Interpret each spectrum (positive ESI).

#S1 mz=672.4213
# small
184.0762 [C12H10NO+]	295.1942 [C20H25NO+•]	296.1959	467.3767	547.0182	552.4330	613.3943
# medium
489.3558	613.3501 [C30H55NaO9P+ loss of C3H9N]
# large
672.4222 [precursor]
Interpretation: Ion formula probably C33H64NNaO9P+. Retention 137 s.

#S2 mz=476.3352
# small
149.1317 [C11H17+]	151.1490 [C11H19+]	167.1438 [C11H19O+]	385.2376	441.2957
# large
195.1391 [C12H19O2+]	347.1873 [C20H27O5+]	403.2509 [C24H35O5+ loss of C4H11N]	459.3141 [C28H43O5+ loss of NH3]	476.3384 [precursor]
Interpretation: Ion C28H46NO5+, likely [M+NH4]+ of C28H42O5; structure open. Retention 141 s.

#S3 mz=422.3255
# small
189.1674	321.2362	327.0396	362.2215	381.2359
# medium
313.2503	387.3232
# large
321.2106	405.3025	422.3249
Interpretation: Ion formula probably C25H44NO4+. A better scan would help confirm this. Retention 139 s.

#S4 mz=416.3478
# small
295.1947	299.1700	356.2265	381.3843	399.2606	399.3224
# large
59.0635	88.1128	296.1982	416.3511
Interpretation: Mass differences fit NH3 to 399.3224. Small ions: 88.1128 C5H14N+. Retention 138 s.

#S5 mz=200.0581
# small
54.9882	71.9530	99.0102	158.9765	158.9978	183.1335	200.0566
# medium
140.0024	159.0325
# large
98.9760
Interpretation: Likely calcium adduct ion: CaC7H14NO3+. Retention 140 s.

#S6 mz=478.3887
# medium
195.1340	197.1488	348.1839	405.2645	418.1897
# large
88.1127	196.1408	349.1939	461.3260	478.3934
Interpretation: The ion is C29H52NO4+. A better scan would help confirm this. Retention 141 s.

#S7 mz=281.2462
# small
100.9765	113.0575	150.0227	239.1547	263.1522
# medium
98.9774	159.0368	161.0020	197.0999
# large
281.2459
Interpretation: No confident match or formula. Retention 138 s.

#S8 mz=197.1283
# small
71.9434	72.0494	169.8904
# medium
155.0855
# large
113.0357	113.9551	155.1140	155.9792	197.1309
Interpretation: Ion C10H17N2O2+, likely [M+H]+ of C10H16N2O2; structure open. Retention 140 s.

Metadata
Species: Mus musculus
Health: control
Genotype: db/m
Enos background: +/+
Material: plasma
Project: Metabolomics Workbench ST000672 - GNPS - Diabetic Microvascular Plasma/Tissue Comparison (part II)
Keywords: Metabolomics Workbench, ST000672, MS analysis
